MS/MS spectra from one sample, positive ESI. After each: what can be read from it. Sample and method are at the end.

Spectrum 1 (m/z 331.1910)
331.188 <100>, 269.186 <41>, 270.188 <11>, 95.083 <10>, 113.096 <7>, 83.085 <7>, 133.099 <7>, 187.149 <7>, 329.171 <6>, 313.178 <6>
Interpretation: C18H28NaO4+; most likely C18H28O4 as [M+Na]+. No structure assigned. Retention 5.9 min.
Annotated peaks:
  m/z 331.188 C18H28NaO4+ (precursor)
  m/z 313.178 C18H26NaO3+ (loss of H2O)
  m/z 269.186 C17H26NaO+ (loss of CH2O3)
  m/z 113.096 C7H13O+
  m/z 83.085 C6H11+
Possible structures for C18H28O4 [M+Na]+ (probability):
  5-O-Methylembelin, CCCCCCCCCCCC1=C(O)C(=O)C=C(OC)C1=O, p=0.24
  3-dodecyl-2,5-dihydroxycyclohexa-2,5-diene-1,4-dione, CCCCCCCCCCCCC1=C(O)C(=O)C=C(O)C1=O, p=0.05
  CC1C=CC2=CCCCC2C1CCC(O)CC(O)CC(=O)O, p=0.03
  other, p=0.68

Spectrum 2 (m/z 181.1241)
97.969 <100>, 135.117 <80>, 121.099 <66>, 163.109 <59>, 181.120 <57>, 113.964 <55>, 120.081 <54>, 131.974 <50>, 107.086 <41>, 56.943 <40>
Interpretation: Precursor loses CH2O2 to 135.117. Fragments with one fitting formula: 135.117 C10H15+, 107.086 C8H11+. No formula scored well. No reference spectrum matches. Retention 5.4 min.

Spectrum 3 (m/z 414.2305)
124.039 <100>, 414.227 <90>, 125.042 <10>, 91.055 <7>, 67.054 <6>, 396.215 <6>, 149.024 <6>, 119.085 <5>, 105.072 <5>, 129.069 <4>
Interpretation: Ion formula probably C24H32NO5+. Retention 5.2 min.
Annotated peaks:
  m/z 414.227 C24H32NO5+ (precursor)
  m/z 396.215 C24H30NO4+ (loss of H2O)
  m/z 129.069 C10H9+
  m/z 124.039 C6H6NO2+
  m/z 119.085 C9H11+
  m/z 91.055 C7H7+
  m/z 67.054 C5H7+

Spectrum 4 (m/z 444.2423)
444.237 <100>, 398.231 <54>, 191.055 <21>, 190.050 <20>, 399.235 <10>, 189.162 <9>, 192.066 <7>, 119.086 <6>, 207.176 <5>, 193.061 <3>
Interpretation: C25H34NO6+; most likely C25H33NO6 as [M+H]+. No structure assigned. A better scan would help confirm this. Retention 5.6 min.
Annotated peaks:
  m/z 444.237 C25H34NO6+ (precursor)
  m/z 398.231 C24H32NO4+ (loss of CH2O2)
  m/z 192.066 C10H10NO3+
  m/z 191.055 C7H11O6+
  m/z 190.050 C10H8NO3+

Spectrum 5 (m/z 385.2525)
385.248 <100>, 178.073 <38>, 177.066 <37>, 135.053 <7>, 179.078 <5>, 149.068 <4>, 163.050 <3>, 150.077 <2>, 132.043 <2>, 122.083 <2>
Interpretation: Ion formula probably C23H33N2O3+. Another ion of the same compound would help confirm this. Retention 4.9 min.
Annotated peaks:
  m/z 385.248 C23H33N2O3+ (precursor)
  m/z 178.073 C9H10N2O2+•
  m/z 177.066 C9H9N2O2+
  m/z 163.050 C8H7N2O2+

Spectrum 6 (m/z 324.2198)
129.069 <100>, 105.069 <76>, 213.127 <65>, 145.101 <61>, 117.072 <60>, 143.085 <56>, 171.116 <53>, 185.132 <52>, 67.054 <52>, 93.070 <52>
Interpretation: Ion formula probably C18H30NO4+. Retention 6.1 min.
Annotated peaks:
  m/z 213.127 C15H17O+
  m/z 171.116 C13H15+
  m/z 145.101 C11H13+
  m/z 143.085 C11H11+
  m/z 129.069 C10H9+
  m/z 105.069 C8H9+
  m/z 93.070 C7H9+
  m/z 67.054 C5H7+

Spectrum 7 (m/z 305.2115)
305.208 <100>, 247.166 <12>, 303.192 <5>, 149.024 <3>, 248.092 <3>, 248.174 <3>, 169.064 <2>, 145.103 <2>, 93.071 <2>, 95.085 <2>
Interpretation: Fragments with one fitting formula: 95.085 C7H11+. No formula scored well. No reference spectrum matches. Retention 6.3 min.

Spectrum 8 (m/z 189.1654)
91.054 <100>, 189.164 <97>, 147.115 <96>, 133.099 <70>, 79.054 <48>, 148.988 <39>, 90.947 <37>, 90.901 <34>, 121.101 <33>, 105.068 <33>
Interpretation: Composition C14H21+; not identified further. Retention 6.3 min.

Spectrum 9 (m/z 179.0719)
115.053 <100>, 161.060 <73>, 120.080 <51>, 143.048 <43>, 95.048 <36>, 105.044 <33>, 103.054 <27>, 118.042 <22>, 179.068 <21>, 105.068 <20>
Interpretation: Precursor loses H2O to 161.060, 2 H2O to 143.048, CH2O2 + H2O to 115.053. Fragments with one fitting formula: 103.054 C8H7+. No formula scored well. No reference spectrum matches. Retention 4.8 min.

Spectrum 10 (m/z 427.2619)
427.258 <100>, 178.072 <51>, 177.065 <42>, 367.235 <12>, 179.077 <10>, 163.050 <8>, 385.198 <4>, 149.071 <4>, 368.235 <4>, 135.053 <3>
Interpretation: C25H35N2O4+; most likely C25H34N2O4 as [M+H]+. No structure assigned. Class: Isoindoles and derivatives. Retention 6.7 min.
Annotated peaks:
  m/z 427.258 C25H35N2O4+ (precursor)
  m/z 367.235 C23H31N2O2+ (loss of C2H4O2)
  m/z 178.072 C9H10N2O2+•
  m/z 177.065 C9H9N2O2+
  m/z 163.050 C8H7N2O2+
  m/z 149.071 C8H9N2O+
Possible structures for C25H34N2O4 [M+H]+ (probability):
  CC(=O)OC1CCC23Oc4c(c(O)cc5c4CNC5=N)CC2(C)C(C)CCC3C1(C)C, p=0.14
  CC(=O)OC1CCC2(C)C(CCC(C)C23Cc2c(O)cc4c(c2O3)C(N)=NC4)C1(C)C (in silico), p=0.05
  other, p=0.81

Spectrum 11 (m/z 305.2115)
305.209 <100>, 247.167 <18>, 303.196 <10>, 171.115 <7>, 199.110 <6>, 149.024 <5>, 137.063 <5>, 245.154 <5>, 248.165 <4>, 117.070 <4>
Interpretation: Ion formula probably C19H29O3+. A better scan would help confirm this. Retention 6.2 min.

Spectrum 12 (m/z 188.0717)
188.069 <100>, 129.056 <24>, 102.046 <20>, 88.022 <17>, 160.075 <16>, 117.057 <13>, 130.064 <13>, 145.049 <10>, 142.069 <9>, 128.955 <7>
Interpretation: Ion formula probably C11H10NO2+. Retention 4.9 min.

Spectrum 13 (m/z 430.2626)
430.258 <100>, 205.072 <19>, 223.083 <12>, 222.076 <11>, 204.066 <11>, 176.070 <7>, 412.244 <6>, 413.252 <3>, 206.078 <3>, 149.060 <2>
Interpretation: Likely Stachybotramide, CC1CCC2C(C)(C)C(O)CCC2(C)C12Cc1c(O)cc3c(c1O2)CN(CCO)C3=O or a close isomer (C25H35NO5, [M+H]+). Retention 5.8 min.
Annotated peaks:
  m/z 430.258 C25H36NO5+ (precursor)
  m/z 223.083 C11H13NO4+•
  m/z 222.076 C11H12NO4+
  m/z 205.072 C11H11NO3+•
  m/z 204.066 C11H10NO3+
  m/z 176.070 C10H10NO2+
  m/z 149.060 C9H9O2+
Possible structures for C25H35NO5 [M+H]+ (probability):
  Stachybotramide, CC1CCC2C(C)(C)C(O)CCC2(C)C12Cc1c(O)cc3c(c1O2)CN(CCO)C3=O, p=0.23
  Stachybotrin, CC1CCC2C(C)(C)C(O)CCC2(C)C12Cc1c(O)cc(C3=NCCO3)c(CO)c1O2, p=0.08
  Chartarlactam H, CC1CCC2C(C)(C)C(O)CCC2(C)C12Cc1c(O)cc3c(c1O2)C(=O)N(CCO)C3, p=0.05
  Spirodihydrobenzofuranlactam II, CC1CCC2C(C)(C)C(O)CCC2(C)C12Cc1c(cc3c(c1O)CN(CCO)C3=O)O2, p=0.05
  other, p=0.59

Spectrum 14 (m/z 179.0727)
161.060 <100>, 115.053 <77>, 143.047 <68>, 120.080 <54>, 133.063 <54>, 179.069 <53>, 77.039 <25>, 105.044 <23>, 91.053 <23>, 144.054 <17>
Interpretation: Precursor loses H2O to 161.060. Fragments with one fitting formula: 77.039 C6H5+. No formula scored well. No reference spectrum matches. Retention 5.0 min.

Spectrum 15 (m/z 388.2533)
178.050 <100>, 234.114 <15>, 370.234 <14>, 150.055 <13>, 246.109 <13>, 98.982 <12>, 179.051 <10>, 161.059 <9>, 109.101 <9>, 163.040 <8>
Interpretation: Fragments with one fitting formula: 109.101 C8H13+. No formula scored well. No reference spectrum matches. Retention 6.8 min.

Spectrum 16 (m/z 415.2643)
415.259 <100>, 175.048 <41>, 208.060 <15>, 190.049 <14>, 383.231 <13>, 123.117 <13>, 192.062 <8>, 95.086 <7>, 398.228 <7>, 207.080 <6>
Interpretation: Fragments with one fitting formula: 123.117 C9H15+, 95.086 C7H11+. No formula scored well. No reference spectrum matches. Retention 4.8 min.

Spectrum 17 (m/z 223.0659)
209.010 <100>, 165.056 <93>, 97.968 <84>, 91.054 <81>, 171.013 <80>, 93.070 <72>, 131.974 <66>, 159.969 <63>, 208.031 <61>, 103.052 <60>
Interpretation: No formula scored well. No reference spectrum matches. Retention 5.5 min.

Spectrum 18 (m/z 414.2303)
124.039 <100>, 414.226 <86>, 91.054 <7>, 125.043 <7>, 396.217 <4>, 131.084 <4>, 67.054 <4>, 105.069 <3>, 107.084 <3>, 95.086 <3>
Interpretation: Ion formula probably C24H32NO5+. Retention 5.0 min.
Annotated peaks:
  m/z 414.226 C24H32NO5+ (precursor)
  m/z 396.217 C24H30NO4+ (loss of H2O)
  m/z 124.039 C6H6NO2+
  m/z 91.054 C7H7+

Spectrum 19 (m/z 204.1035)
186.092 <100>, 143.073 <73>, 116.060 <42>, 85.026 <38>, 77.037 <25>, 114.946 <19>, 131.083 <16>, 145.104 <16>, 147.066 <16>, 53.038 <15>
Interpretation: C12H14NO2+; most likely C12H13NO2 as [M+H]+. No structure assigned. Some main peaks are unassigned, so the spectrum may be mixed. Retention 5.2 min.

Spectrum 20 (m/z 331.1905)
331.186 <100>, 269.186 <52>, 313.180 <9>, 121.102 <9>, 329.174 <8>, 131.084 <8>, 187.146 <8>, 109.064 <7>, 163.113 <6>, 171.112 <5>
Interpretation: Ion formula probably C18H28NaO4+. Retention 5.9 min.
Annotated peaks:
  m/z 331.186 C18H28NaO4+ (precursor)
  m/z 269.186 C17H26NaO+ (loss of CH2O3)
  m/z 131.084 C10H11+
  m/z 109.064 C7H9O+

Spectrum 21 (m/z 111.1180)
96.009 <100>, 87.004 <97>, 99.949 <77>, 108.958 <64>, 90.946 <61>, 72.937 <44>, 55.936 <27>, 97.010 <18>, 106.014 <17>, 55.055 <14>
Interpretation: Precursor loses C4H8 to 55.055. Fragments with one fitting formula: 55.055 C4H7+. No formula scored well. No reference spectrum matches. Retention 6.9 min.

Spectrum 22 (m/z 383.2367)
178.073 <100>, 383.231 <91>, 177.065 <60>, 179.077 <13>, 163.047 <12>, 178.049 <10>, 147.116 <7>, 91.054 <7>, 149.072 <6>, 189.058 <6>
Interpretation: C23H31N2O3+; most likely C23H30N2O3 as [M+H]+. No structure assigned. Class: Isoindoles and derivatives. Retention 5.1 min.
Annotated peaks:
  m/z 383.231 C23H31N2O3+ (precursor)
  m/z 178.073 C9H10N2O2+•
  m/z 178.049 C9H8NO3+
  m/z 177.065 C9H9N2O2+
  m/z 147.116 C11H15+
  m/z 91.054 C7H7+

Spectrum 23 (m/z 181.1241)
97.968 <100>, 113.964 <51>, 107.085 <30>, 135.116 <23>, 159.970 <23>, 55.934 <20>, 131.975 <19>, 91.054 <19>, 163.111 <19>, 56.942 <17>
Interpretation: Composition C11H17O2+; not identified further. Some main peaks are unassigned, so the spectrum may be mixed. Retention 5.4 min.

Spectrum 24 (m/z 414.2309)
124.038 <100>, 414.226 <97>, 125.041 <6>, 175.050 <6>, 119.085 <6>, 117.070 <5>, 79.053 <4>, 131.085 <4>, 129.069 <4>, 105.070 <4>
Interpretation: Ion formula probably C24H32NO5+. Retention 5.0 min.
Annotated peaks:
  m/z 414.226 C24H32NO5+ (precursor)
  m/z 131.085 C10H11+
  m/z 129.069 C10H9+
  m/z 124.038 C6H6NO2+
  m/z 119.085 C9H11+
  m/z 117.070 C9H9+
  m/z 79.053 C6H7+

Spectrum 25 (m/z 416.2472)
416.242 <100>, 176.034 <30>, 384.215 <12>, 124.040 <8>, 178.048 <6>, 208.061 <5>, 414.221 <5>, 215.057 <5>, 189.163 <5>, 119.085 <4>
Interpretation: C24H34NO5+; most likely C24H33NO5 as [M+H]+. No structure assigned. Retention 5.7 min.
Annotated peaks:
  m/z 416.242 C24H34NO5+ (precursor)
  m/z 384.215 C23H30NO4+ (loss of CH4O)
  m/z 215.057 C12H9NO3+•
  m/z 208.061 C10H10NO4+
  m/z 189.163 C14H21+
  m/z 176.034 C9H6NO3+
  m/z 124.040 C6H6NO2+
  m/z 119.085 C9H11+
Possible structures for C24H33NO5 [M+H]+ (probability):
  COC1NC(=O)c2cc(O)c3c(c21)OC1(C3)C(C)CCC2C(C)(C)C(O)CCC21C (in silico), p=0.13
  COC1NC(=O)c2cc(O)c3c(c21)OC12CCC(O)C(C)(C)C1CCC(C)C2(C)C3, p=0.05
  other, p=0.82

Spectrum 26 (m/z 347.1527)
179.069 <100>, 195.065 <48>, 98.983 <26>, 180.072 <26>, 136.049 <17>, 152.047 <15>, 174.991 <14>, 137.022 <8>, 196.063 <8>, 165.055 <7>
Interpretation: C19H23O6+; most likely C19H22O6 as [M+H]+. No structure assigned. Retention 6.7 min.
Annotated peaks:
  m/z 195.065 C10H11O4+
  m/z 179.069 C10H11O3+
  m/z 165.055 C9H9O3+
  m/z 152.047 C8H8O3+•
  m/z 137.022 C7H5O3+

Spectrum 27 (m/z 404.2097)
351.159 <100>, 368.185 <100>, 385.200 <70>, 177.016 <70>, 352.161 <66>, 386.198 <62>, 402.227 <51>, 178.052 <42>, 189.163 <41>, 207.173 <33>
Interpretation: Ion formula probably C22H30NO6+. Retention 5.5 min.

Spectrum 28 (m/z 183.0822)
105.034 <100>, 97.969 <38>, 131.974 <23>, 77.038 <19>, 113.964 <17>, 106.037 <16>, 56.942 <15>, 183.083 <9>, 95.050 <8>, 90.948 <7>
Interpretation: [M+H]+ of C13H10O, probably Benzophenone, O=C(c1ccccc1)c1ccccc1. Class: Benzene and substituted derivatives. Retention 6.8 min.
Annotated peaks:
  m/z 105.034 C7H5O+ benzoyl
  m/z 95.050 C6H7O+ (loss of C7H4)
  m/z 77.038 C6H5+ phenyl
Possible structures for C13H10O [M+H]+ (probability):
  Benzophenone, O=C(c1ccccc1)c1ccccc1, p=0.70
  1-phenylhepta-2,4-diyn-1-one, CCC#CC#CC(=O)c1ccccc1, p=0.06
  2-cyclopenta-2,4-dien-1-ylidene-1-phenylethanone, O=C(C=C1C=CC=C1)c1ccccc1, p=0.05
  C=C1C=CC=C1C(=O)c1ccccc1 (in silico), p=0.03
  other, p=0.16

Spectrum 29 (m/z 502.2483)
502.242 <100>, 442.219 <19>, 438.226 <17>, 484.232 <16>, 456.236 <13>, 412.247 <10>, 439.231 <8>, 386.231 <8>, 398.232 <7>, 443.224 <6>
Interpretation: Ion formula probably C27H36NO8+. Retention 4.9 min.
Annotated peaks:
  m/z 484.232 C27H34NO7+ (loss of H2O)
  m/z 456.236 C26H34NO6+ (loss of CH2O2)
  m/z 442.219 C25H32NO6+ (loss of C2H4O2)
  m/z 438.226 C26H32NO5+ (loss of CH2O2 + H2O)
  m/z 412.247 C25H34NO4+ (loss of C2H2O4)
  m/z 398.232 C24H32NO4+
  m/z 386.231 C23H32NO4+

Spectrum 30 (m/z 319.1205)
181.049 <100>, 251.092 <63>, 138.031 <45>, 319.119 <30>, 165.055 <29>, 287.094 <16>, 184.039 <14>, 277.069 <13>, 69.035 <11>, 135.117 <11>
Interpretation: [M+H]+ of C17H18O6, probably Dechlorogriseofulvin, COC1=CC(=O)CC(C)C12Oc1cc(OC)cc(OC)c1C2=O. Class: Benzofurans. Retention 5.2 min.
Annotated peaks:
  m/z 319.119 C17H19O6+ (precursor)
  m/z 277.069 C14H13O6+ (loss of C3H6)
  m/z 251.092 C13H15O5+ (loss of C4H4O)
  m/z 181.049 C9H9O4+
  m/z 165.055 C9H9O3+
  m/z 138.031 C7H6O3+•
  m/z 135.117 C10H15+
Possible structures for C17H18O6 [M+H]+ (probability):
  Dechlorogriseofulvin, COC1=CC(=O)CC(C)C12Oc1cc(OC)cc(OC)c1C2=O, p=0.83
  COC1=CC(=O)C2(Oc3cc(OC)cc(OC)c3C2=O)C(C)C1, p=0.08
  other, p=0.09

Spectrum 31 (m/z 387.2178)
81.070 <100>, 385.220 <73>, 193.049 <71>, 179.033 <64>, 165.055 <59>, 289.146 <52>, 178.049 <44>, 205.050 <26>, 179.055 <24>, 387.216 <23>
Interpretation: Ion formula probably C16H36O8P+. The call may need more than this one scan. Retention 6.6 min.

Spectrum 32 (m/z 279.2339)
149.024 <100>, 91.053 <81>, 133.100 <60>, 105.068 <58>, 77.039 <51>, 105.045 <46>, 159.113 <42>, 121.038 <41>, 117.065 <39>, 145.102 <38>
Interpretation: Composition C18H31O2+; not identified further. Some main peaks are unassigned, so the spectrum may be mixed. Retention 6.8 min.

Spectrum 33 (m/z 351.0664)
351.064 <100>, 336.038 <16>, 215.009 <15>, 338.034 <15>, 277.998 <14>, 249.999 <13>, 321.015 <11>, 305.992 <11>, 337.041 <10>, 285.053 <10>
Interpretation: [M+H]+ of C17H15ClO6, probably griseophenone, COC1=CC(=O)C=C(C)C12Oc1c(Cl)c(OC)cc(OC)c1C2=O. Class: Benzofurans. Retention 6.1 min.
Annotated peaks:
  m/z 351.064 C17H16ClO6+ (precursor)
  m/z 336.038 C16H13ClO6+•
  m/z 321.015 C15H10ClO6+ (loss of C2H6)
  m/z 285.053 C13H14ClO5+ (loss of C4H2O)
  m/z 277.998 C13H7ClO5+•
  m/z 215.009 C9H8ClO4+
Possible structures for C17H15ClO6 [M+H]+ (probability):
  griseophenone, COC1=CC(=O)C=C(C)C12Oc1c(Cl)c(OC)cc(OC)c1C2=O, p=0.83
  other, p=0.17

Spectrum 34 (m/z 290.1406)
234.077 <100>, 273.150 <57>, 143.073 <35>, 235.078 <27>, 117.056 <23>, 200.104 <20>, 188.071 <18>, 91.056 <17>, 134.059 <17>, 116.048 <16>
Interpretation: C16H20NO4+; most likely C16H19NO4 as [M+H]+. No structure assigned. Retention 4.8 min.
Annotated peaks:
  m/z 234.077 C12H12NO4+ (loss of C4H8)
  m/z 188.071 C11H10NO2+
  m/z 143.073 C10H9N+•
  m/z 134.059 C8H8NO+
Possible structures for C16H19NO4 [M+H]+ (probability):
  CC(C)(C)OC(=O)Cc1ccc2c(n1)C1(CC1)COC2=O, p=0.10
  other, p=0.90

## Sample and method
Organism: Stachybotrys
Instrument: Xevo G2 Q-Tof
Title: Stachybotrys at
